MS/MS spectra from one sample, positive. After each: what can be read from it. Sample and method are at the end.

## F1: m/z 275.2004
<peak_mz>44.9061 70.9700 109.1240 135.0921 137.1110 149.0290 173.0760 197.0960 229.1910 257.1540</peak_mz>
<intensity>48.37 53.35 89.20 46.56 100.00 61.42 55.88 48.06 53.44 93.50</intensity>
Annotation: Best ion formula, uncertain: C18H27O2+. This scan alone may not settle the call. Some main peaks are unassigned, so the spectrum may be mixed. Eluted at 22 s.

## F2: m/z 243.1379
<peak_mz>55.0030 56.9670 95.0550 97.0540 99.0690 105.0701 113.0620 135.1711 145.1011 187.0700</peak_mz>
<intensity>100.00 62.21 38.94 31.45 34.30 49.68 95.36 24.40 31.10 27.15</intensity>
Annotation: Unknown. Eluted at 22 s.

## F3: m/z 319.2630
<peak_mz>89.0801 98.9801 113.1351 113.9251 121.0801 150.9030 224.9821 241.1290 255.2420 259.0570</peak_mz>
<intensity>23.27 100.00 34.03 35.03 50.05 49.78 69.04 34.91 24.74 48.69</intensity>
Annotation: Best ion formula, uncertain: C21H35O2+. Some main peaks are unassigned, so the spectrum may be mixed. Eluted at 22 s.

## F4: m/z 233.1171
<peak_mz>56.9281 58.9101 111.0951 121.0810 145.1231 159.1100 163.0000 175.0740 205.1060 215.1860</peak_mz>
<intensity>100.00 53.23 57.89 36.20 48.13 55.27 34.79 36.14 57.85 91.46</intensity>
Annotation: Best ion formula, uncertain: C14H17O3+. This ion alone may not settle the call. Some main peaks are unassigned, so the spectrum may be mixed. Eluted at 22 s.

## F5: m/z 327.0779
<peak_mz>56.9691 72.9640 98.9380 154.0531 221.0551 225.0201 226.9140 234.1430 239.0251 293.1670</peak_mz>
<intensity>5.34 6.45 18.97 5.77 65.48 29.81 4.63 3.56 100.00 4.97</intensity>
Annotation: Tentative formulas, best first: C17H12FN2O4+ (45% of fragment height). Eluted at 23 s.

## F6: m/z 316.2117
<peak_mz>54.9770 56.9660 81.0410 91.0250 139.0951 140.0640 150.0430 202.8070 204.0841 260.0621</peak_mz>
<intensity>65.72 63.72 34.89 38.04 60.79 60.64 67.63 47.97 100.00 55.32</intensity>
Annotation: Best ion formula, uncertain: C16H30NO5+. This scan alone may not settle the call. Some main peaks are unassigned, so the spectrum may be mixed. Eluted at 23 s.

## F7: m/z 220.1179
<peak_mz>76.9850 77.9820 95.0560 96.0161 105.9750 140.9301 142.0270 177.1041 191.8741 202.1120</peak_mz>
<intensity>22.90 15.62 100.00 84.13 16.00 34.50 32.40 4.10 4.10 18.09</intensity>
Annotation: Best ion formula, uncertain: C9H18NO5+. This scan alone may not settle the call. Some main peaks are unassigned, so the spectrum may be mixed. Eluted at 24 s.

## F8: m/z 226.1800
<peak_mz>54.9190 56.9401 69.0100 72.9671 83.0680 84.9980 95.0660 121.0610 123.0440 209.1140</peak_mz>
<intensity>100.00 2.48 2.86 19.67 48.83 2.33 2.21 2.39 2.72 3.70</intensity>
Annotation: Best ion formula, uncertain: C13H24NO2+. This ion alone may not settle the call. Some main peaks are unassigned, so the spectrum may be mixed. Eluted at 24 s.

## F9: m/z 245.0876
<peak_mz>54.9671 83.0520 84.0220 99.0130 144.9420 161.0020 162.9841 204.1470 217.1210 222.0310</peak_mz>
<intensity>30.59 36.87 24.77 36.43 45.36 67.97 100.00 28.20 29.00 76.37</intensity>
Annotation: Unknown. Eluted at 24 s.

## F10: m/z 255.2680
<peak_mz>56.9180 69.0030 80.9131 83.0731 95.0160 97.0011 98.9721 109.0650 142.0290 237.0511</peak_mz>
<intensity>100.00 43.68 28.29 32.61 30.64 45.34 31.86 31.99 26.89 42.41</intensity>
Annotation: Unassigned. Eluted at 24 s.

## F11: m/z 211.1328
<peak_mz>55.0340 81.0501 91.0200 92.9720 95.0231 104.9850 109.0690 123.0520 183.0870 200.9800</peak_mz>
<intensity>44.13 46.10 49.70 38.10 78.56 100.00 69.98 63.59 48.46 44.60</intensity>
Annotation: Best ion formula, uncertain: C12H19O3+. Some main peaks are unassigned, so the spectrum may be mixed. Eluted at 25 s.

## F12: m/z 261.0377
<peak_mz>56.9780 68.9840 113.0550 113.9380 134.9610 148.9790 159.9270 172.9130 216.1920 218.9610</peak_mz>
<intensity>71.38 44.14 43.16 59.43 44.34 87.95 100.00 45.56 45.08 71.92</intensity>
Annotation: Unassigned. Eluted at 26 s.

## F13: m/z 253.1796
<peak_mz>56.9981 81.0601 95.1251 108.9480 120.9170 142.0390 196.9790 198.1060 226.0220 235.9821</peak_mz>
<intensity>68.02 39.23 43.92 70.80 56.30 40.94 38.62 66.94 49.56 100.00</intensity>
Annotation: No confident match or formula. Eluted at 26 s.

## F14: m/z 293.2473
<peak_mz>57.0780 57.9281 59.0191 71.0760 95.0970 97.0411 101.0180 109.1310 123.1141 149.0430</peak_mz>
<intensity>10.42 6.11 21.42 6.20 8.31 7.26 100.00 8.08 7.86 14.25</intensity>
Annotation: Best ion formula, uncertain: C19H33O2+. This scan alone may not settle the call. Some main peaks are unassigned, so the spectrum may be mixed. Eluted at 26 s.

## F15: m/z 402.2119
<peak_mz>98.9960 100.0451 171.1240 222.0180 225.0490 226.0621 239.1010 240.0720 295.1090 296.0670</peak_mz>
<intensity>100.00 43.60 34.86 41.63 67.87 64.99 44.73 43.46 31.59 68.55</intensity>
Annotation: Best ion formula, uncertain: C19H32NO8+. This scan alone may not settle the call. Some main peaks are unassigned, so the spectrum may be mixed. Eluted at 26 s.

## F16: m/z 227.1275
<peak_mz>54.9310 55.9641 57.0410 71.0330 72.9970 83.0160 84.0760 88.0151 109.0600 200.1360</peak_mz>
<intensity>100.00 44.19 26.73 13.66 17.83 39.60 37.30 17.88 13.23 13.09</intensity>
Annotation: Best ion formula, uncertain: C12H19O4+. This scan alone may not settle the call. Some main peaks are unassigned, so the spectrum may be mixed. Eluted at 26 s.

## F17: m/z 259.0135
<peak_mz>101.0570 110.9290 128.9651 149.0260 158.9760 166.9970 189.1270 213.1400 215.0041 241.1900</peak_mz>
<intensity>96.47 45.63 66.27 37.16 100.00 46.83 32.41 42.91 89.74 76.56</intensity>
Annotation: Best ion formula, uncertain: C8H13Cl2O5+. Some main peaks are unassigned, so the spectrum may be mixed. Eluted at 26 s.

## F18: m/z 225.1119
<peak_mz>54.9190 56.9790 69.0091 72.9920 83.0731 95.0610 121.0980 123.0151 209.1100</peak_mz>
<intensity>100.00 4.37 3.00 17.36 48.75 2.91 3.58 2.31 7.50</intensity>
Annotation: Ion formula C12H17O4+; adduct and structure open. This scan alone may not settle the call. Some main peaks are unassigned, so the spectrum may be mixed. Eluted at 27 s.

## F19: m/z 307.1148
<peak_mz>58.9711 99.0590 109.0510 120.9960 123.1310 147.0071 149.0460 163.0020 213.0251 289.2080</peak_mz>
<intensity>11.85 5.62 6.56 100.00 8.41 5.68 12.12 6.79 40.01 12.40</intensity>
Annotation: Best ion formula, uncertain: C14H20NaO6+. This scan alone may not settle the call. Some main peaks are unassigned, so the spectrum may be mixed. Eluted at 27 s.

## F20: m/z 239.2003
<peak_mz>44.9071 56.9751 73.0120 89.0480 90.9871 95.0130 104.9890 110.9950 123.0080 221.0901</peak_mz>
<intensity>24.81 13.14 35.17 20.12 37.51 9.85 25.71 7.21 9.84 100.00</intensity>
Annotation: Unknown. Eluted at 27 s.

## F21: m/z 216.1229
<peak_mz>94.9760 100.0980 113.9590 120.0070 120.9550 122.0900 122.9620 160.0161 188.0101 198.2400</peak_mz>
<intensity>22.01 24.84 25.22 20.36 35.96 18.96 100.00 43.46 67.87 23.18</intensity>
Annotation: Best ion formula, uncertain: C10H18NO4+. Some main peaks are unassigned, so the spectrum may be mixed. Eluted at 27 s.

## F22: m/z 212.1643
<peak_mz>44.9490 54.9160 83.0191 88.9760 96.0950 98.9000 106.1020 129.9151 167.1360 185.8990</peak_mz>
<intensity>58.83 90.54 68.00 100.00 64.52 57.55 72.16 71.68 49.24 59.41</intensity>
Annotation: Best ion formula, uncertain: C12H22NO2+. Eluted at 27 s.

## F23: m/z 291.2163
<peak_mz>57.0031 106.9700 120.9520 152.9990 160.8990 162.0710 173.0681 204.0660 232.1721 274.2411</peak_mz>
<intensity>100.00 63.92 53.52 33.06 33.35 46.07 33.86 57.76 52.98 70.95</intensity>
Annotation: No annotation. Eluted at 27 s.

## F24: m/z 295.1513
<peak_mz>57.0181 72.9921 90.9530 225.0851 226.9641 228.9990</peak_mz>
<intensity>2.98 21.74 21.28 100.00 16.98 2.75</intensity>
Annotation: No annotation. Eluted at 28 s.

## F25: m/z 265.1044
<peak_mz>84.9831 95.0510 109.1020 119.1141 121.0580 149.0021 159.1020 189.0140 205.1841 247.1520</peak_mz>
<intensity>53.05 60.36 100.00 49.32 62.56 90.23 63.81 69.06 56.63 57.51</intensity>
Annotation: Unknown. Eluted at 28 s.

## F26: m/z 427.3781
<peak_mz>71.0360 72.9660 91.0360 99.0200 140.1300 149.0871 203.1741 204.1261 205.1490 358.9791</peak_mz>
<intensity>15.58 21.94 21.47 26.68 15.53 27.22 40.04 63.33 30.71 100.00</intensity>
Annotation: Ion formula C26H51O4+; adduct and structure open. This scan alone may not settle the call. Some main peaks are unassigned, so the spectrum may be mixed. Eluted at 29 s.

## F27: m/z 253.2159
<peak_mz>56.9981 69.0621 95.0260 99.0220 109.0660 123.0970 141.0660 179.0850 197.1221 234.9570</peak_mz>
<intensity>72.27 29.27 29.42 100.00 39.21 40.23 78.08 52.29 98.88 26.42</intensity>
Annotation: Best ion formula, uncertain: C16H29O2+. This scan alone may not settle the call. Some main peaks are unassigned, so the spectrum may be mixed. Eluted at 29 s.

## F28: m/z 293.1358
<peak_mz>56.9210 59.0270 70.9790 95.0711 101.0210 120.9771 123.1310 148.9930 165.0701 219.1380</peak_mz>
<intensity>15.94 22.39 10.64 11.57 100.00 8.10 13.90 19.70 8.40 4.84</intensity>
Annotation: Best ion formula, uncertain: C14H22NaO5+. Eluted at 30 s.
Peak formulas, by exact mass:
219.1380 = C14H19O2+ loss of H3NaO3
165.0701 = C13H9+ loss of CH13NaO5
101.0210 = C2H6NaO3+ loss of C12H16O2

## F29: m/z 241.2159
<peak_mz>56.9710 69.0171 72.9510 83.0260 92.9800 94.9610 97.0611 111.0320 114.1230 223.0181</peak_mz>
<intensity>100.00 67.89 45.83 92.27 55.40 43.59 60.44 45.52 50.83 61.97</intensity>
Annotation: Unassigned. Eluted at 30 s.

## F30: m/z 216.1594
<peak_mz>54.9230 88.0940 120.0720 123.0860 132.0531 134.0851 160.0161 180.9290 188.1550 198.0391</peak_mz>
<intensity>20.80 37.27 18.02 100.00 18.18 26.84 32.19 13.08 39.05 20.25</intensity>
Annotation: Best ion formula, uncertain: C11H22NO3+. Some main peaks are unassigned, so the spectrum may be mixed. Eluted at 30 s.

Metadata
Organism: Homo sapiens
Acquired on: Orbitrap Eclipse
Sample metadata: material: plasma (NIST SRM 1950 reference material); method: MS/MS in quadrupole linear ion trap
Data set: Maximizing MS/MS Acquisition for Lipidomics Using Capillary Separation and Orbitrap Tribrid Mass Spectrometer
